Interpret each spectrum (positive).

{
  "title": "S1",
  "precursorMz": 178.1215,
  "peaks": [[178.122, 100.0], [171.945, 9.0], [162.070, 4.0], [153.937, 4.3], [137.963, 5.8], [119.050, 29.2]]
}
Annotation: Composition C11H16NO+; not identified further. A better scan would help confirm this. Confidence 0.91. Retention 504 s.
Fragment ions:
- 178.122 = precursor
- 119.050 = C8H7O+ (loss of C3H9N)

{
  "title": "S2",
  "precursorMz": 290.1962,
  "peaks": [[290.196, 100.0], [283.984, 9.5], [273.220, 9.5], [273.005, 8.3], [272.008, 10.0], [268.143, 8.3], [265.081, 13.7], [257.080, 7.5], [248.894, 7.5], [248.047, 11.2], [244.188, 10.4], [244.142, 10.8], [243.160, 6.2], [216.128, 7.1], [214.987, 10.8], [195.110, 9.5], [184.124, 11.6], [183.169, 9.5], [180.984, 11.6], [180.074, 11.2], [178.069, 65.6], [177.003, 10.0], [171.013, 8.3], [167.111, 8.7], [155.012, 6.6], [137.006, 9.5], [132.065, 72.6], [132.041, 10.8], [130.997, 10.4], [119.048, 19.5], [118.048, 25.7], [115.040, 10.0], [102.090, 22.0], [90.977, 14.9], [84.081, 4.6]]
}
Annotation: C14H28NO5+; most likely C14H27NO5 as [M+H]+. No structure assigned. Retention 161 s.

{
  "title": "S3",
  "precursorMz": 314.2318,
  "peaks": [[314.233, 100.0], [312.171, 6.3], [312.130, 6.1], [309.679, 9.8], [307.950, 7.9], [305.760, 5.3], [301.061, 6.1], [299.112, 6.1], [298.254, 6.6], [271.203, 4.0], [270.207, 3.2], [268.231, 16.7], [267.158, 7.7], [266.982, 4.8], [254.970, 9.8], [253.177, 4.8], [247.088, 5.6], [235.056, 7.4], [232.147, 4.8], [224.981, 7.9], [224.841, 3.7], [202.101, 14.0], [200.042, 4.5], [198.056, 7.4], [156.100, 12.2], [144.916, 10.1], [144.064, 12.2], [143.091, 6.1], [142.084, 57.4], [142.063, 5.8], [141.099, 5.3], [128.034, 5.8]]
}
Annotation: Composition C17H32NO4+; not identified further. A better scan would help confirm this. Retention 169 s.

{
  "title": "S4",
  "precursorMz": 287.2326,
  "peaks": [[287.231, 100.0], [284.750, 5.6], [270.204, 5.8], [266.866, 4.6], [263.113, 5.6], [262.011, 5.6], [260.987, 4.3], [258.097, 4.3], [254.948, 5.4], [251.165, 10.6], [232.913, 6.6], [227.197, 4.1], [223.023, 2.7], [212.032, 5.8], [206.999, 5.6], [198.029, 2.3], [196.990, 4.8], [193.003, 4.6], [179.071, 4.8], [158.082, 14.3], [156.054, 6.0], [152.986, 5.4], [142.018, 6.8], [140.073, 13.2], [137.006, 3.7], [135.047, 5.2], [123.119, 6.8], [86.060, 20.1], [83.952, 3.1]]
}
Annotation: Mass differences fit NH3 to 270.204. By mass alone: 86.060 C4H8NO+. Formula: undetermined. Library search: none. Retention 157 s.

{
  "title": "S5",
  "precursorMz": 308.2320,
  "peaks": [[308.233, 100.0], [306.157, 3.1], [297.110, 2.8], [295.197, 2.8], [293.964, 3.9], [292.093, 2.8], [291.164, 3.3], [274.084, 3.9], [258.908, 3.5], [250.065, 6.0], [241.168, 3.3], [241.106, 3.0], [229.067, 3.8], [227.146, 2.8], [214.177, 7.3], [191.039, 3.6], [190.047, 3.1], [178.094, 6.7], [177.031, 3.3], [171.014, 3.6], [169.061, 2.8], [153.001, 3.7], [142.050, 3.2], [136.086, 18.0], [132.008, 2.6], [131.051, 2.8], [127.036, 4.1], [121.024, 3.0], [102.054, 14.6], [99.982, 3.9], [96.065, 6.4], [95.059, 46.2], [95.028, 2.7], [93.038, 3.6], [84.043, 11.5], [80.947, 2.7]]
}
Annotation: By mass alone: 102.054 C4H8NO2+. Ranked ion formulas (unconfirmed): C17H30N3O2+ (score 0.09, explains 39%). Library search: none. Retention 149 s.

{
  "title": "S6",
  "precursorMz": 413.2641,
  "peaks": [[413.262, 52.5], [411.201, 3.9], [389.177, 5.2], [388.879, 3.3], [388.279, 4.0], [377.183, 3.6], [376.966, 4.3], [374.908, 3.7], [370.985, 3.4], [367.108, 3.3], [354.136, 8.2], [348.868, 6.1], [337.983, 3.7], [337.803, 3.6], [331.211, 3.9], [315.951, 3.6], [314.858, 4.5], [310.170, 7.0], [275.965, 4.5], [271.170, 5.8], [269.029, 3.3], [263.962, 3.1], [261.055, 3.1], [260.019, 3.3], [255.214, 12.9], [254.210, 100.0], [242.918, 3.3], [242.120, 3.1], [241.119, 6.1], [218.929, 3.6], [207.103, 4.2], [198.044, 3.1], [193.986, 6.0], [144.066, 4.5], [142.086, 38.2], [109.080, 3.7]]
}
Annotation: Ranked ion formulas (unconfirmed): C21H37N2O6+ (score 0.10, explains 56%). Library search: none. Retention 161 s.

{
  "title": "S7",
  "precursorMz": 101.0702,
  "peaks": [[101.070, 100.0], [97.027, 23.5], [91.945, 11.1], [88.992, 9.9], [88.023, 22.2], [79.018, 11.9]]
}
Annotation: Ion formula probably C4H9N2O+. A better scan would help confirm this. Retention 389 s.

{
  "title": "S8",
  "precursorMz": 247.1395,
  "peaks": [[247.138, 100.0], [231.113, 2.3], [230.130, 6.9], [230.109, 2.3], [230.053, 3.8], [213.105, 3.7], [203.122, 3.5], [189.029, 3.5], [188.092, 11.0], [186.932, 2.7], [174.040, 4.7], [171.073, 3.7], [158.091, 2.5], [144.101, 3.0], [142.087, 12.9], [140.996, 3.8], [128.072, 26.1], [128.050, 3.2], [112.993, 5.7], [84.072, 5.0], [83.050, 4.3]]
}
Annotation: By mass alone: 128.072 C6H10NO2+. Formula: undetermined. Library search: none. Retention 148 s.

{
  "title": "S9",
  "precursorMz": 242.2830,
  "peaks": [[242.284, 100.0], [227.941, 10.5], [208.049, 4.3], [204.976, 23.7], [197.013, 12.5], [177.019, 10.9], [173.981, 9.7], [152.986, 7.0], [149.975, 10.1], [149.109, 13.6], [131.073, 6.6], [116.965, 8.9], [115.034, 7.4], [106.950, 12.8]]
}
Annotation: Ion formula probably C16H36N+. A better scan would help confirm this. Retention 275 s.

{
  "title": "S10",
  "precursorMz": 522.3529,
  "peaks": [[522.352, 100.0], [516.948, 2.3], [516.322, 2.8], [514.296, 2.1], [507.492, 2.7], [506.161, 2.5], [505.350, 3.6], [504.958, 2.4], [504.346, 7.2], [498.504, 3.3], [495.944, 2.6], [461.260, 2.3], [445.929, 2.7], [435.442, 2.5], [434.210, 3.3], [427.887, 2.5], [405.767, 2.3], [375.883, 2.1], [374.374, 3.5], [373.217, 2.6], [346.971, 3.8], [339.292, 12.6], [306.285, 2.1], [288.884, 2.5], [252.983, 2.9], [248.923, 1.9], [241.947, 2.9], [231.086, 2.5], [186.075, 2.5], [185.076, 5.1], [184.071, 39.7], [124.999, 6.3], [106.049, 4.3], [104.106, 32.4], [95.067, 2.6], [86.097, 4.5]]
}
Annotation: Composition C26H53NO7P+; not identified further. Class: Glycerophospholipids. Confidence 0.96. Retention 282 s.
Fragment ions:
- 522.352 = precursor
- 504.346 = C26H51NO6P+ (loss of H2O)
- 124.999 = C2H6O4P+
- 106.049 = C3H8NO3+
- 104.106 = C5H14NO+
- 86.097 = C5H12N+

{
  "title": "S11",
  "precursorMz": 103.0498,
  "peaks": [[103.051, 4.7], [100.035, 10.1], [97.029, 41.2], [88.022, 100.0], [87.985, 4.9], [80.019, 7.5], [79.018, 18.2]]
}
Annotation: Ion formula probably C3H7N2O2+. A better scan would help confirm this. Much of the strong signal is not assigned to this ion. Retention 315 s.

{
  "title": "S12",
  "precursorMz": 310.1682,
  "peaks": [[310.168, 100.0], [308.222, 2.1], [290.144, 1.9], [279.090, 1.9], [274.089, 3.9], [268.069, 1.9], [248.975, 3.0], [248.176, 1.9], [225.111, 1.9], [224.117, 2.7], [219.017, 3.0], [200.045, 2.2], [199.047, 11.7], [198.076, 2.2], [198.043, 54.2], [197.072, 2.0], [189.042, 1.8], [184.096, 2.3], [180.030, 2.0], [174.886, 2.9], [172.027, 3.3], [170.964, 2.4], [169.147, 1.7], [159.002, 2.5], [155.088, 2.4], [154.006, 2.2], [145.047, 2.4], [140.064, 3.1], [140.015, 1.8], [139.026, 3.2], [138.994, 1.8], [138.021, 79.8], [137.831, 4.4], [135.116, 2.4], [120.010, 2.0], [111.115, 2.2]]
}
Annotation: Ranked ion formulas (unconfirmed): C13H28NO5S+ (score 0.19, explains 51%). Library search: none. Retention 163 s.

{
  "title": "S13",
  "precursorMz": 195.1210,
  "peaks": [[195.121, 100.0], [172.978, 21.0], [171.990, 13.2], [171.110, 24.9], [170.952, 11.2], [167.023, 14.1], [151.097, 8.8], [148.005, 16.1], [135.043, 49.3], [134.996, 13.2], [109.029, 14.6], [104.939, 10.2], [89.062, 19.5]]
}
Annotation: Ion formula probably C11H16NO2+. What was isolated is the M+1 isotope of that ion. Retention 280 s.

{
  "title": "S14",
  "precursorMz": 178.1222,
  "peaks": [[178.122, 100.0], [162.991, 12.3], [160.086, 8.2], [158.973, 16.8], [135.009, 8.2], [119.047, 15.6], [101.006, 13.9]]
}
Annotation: Composition C11H16NO+; not identified further. A better scan would help confirm this. Retention 307 s.

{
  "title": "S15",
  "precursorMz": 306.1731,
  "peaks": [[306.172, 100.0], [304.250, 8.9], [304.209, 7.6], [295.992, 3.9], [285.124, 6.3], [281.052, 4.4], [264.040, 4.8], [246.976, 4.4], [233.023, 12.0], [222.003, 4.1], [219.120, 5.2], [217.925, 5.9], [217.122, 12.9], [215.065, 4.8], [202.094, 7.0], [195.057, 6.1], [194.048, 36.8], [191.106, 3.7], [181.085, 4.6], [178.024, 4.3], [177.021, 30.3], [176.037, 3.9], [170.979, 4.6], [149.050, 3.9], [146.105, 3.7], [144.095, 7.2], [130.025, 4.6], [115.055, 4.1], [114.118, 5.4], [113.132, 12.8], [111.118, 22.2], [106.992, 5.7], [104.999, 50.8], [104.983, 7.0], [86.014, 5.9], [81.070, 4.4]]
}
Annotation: By mass alone: 115.055 C9H7+, 113.132 C8H17+, 111.118 C8H15+, 81.070 C6H9+. Formula: undetermined. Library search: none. Retention 168 s.

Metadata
Species: Mus musculus
Instrument: Bruker impact HD (Q-TOF)
Preparation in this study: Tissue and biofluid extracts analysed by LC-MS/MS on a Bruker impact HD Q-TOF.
Time: embryonic day 17.5
Dataset: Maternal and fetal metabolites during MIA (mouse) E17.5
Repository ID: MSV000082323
